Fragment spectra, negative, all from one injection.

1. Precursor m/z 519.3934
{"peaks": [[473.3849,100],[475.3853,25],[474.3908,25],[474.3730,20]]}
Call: Ion formula probably C28H55O8-. Retention 9.6 min.

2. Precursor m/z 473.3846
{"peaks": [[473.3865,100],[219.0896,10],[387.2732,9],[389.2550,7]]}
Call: Ion formula probably C27H53O6-. Another ion of the same compound would help confirm this. Retention 9.6 min.

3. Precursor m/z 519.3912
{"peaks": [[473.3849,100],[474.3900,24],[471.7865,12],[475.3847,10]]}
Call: Losses from the precursor: CH2O2 to 473.3849. Composition C28H55O8-; not identified further. This scan alone may not settle the call. Retention 9.7 min.

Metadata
Mass spectrometer: Bruker timsTOF
Study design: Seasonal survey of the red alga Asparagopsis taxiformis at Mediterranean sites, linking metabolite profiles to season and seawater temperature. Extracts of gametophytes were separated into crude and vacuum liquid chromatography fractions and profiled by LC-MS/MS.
Run type: blank
Title: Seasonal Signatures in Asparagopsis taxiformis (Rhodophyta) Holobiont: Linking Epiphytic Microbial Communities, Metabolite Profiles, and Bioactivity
